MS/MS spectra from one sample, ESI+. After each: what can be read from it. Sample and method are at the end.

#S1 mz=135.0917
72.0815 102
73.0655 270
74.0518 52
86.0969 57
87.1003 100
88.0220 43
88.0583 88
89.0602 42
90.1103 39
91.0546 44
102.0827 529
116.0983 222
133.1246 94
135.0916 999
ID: Ion formula C8H11N2+; adduct and structure open. This ion alone may not settle the call. Some main peaks are unassigned, so the spectrum may be mixed. The spectrum may be mixed. tR 11.6 min. Energy setting: 30.

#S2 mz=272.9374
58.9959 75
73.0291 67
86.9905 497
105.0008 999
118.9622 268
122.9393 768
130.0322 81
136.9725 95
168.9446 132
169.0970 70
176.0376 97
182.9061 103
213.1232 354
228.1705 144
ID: Tentative formulas, best first: C5H7O7P2S+, score 0.08. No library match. The spectrum may be mixed. tR 11.7 min. Energy setting: 30.

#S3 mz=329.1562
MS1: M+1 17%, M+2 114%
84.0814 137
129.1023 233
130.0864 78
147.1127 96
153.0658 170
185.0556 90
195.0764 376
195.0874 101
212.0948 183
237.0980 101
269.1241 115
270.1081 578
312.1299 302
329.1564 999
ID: Precursor loses NH3 to 312.1299. By mass alone: 147.1127 C6H15N2O2+, 84.0814 C5H10N+. No confident formula. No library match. tR 11.7 min. Energy setting: 30.

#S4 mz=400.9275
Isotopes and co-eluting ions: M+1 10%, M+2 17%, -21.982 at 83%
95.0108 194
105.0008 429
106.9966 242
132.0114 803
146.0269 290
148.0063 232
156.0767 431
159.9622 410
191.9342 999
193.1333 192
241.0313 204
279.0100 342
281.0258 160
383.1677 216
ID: By mass alone: 156.0767 C6H10N3O2+. No confident formula. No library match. tR 11.7 min. Energy setting: 30.

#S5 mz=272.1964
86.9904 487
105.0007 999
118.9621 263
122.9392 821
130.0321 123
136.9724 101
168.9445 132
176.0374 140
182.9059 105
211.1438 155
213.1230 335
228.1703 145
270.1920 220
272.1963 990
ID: Precursor loses C3H9N to 213.1230. No confident formula. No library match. The spectrum may be mixed. tR 11.7 min. Energy setting: 30.

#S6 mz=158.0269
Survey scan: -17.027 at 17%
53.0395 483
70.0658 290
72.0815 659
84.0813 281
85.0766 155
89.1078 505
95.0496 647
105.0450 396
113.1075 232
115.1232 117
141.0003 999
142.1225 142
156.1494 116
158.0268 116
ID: [M+H]+ of C6H7NO2S; best candidate, uncertain: Benzenesulfonamide, NS(=O)(=O)c1ccccc1. tR 11.7 min. Energy setting: 30.

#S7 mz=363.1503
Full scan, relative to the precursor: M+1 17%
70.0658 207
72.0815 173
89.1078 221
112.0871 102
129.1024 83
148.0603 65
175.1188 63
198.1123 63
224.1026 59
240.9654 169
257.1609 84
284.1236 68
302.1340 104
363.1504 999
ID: Tentative formulas, best first: C13H23N4O8+, score 0.71. If right, neutral C13H22N4O8, [M+H]+. Under C13H23N4O8+: fragment formulas: 302.1340 C12H20N3O6+, 284.1236 C12H18N3O5+, 257.1609 C11H21N4O3+, 224.1026 C10H14N3O3+, 198.1123 C10H16NO3+, 175.1188 C6H15N4O2+, 148.0603 C5H10NO4+, 129.1024 C6H13N2O+, 112.0871 C5H10N3+, 89.1078 C4H13N2+, 72.0815 C4H10N+, 70.0658 C4H8N+. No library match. tR 11.8 min. Energy setting: 30.

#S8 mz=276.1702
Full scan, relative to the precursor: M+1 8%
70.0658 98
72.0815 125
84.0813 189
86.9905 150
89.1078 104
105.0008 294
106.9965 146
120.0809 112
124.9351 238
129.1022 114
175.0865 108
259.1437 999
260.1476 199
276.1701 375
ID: Precursor loses NH3 to 259.1437. Tentative formulas, best first: C15H22N3O2+, score 0.77. If right, neutral C15H21N3O2, [M+H]+. Under C15H22N3O2+: assigned ions: 259.1437 C15H19N2O2+, 175.0865 C10H11N2O+, 129.1022 C6H13N2O+, 120.0809 C8H10N+, 89.1078 C4H13N2+, 84.0813 C5H10N+, 72.0815 C4H10N+, 70.0658 C4H8N+. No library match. tR 11.8 min. Energy setting: 30.

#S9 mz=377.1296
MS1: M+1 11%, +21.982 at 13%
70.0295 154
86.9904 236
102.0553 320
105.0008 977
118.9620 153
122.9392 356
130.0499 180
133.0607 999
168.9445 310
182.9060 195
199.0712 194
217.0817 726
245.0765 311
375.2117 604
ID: [M+H]+ of C13H20N4O9; a weak lead is Asp-Glu-Asn, NC(=O)CC(NC(=O)C(CCC(=O)O)NC(=O)C(N)CC(=O)O)C(=O)O or something close to it. Estimated probability 0.51. tR 11.8 min. Energy setting: 30.
Structure candidates for C13H20N4O9 [M+H]+, most likely first: 0.26 Asp-Glu-Asn, NC(=O)CC(NC(=O)C(CCC(=O)O)NC(=O)C(N)CC(=O)O)C(=O)O | 0.74 not listed
Peak assignments: 245.0765 = C9H13N2O6+ (loss of C4H8N2O3) | 217.0817 = C8H13N2O5+ (loss of C5H8N2O4) | 199.0712 = C8H11N2O4+ (loss of C5H10N2O5) | 133.0607 = C4H9N2O3+ | 130.0499 = C5H8NO3+ | 102.0553 = C4H8NO2+ | 70.0295 = C3H4NO+

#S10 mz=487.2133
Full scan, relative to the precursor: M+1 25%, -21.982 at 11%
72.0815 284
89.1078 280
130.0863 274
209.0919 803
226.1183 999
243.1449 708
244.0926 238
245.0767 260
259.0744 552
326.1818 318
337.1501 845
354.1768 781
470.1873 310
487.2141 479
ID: Precursor loses NH3 to 470.1873. By mass alone: 89.1078 C4H13N2+, 72.0815 C4H10N+. Tentative formulas, best first: C19H31N6O9+, score 0.14. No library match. tR 11.8 min. Energy setting: 30.

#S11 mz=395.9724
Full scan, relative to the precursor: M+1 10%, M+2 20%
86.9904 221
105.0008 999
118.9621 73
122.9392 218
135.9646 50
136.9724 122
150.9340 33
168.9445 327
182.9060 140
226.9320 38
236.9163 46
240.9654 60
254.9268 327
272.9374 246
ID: Reads as inorganic or metal-containing ion. Estimated probability 0.80. tR 11.8 min. Energy setting: 30.

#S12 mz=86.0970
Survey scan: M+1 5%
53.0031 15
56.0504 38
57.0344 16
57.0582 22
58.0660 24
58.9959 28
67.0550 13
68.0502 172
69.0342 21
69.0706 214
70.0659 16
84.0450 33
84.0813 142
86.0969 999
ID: Likely formula C5H11N ([M+H]+, ion C5H12N+). tR 11.8 min. Energy setting: 30.

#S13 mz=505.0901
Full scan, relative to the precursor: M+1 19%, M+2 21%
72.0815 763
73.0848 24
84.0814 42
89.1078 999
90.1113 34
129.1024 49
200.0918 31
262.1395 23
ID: By mass alone: 89.1078 C4H13N2+, 72.0815 C4H10N+. No confident formula. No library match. tR 11.8 min. Energy setting: 30.

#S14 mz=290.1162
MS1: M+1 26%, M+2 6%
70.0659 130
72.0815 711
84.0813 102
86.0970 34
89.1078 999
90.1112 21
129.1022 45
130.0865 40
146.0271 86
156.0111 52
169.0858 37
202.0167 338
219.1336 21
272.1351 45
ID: Tentative composition C11H20N3O4S+. Estimated probability 0.60. tR 11.8 min. Energy setting: 30.
Peak assignments: 202.0167 = C7H8NO4S+ (loss of C4H12N2) | 156.0111 = C6H6NO2S+ (loss of C5H14N2O2) | 146.0271 = C5H8NO2S+ (loss of C6H12N2O2) | 130.0865 = C6H12NO2+ (loss of C5H8N2O2S) | 129.1022 = C6H13N2O+ (loss of C5H7NO3S) | 89.1078 = C4H13N2+ | 84.0813 = C5H10N+ | 72.0815 = C4H10N+ | 70.0659 = C4H8N+

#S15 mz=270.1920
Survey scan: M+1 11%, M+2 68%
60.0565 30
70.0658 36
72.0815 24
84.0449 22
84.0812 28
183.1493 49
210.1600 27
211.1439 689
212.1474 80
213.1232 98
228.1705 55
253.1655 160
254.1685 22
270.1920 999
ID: [M+H]+ of C12H23N5O2; a weak lead is cyclo(L-Leu-Arg), CC(C)CC1NC(=O)C(CCCNC(=N)N)NC1=O or something close to it. Estimated probability 0.52. tR 11.8 min. Energy setting: 30.
Structure candidates for C12H23N5O2 [M+H]+, most likely first: 0.52 cyclo(L-Leu-Arg), CC(C)CC1NC(=O)C(CCCNC(=N)N)NC1=O | 0.03 CCC(C)C1NC(=O)C(CCCNC(=N)N)NC1=O (in silico) | 0.45 not listed
Peak assignments: 270.1920 = C12H24N5O2+ precursor | 253.1655 = C12H21N4O2+ (loss of NH3) | 228.1705 = C11H22N3O2+ (loss of CH2N2) | 213.1232 = C8H15N5O2+• | 211.1439 = C11H19N2O2+ (loss of CH5N3) | 183.1493 = C10H19N2O+ (loss of C2H5N3O) | 70.0658 = C4H8N+

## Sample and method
Species: Mus musculus gut microbiota
Mass spectrometer: Thermo Q Exactive Orbitrap
Sample: time: 24 h; treatment: 13C-cellulose; method: HILIC positive mode; material: culture medium of fecal microbiota; dose: 4 g/L; matrix: Media
Study: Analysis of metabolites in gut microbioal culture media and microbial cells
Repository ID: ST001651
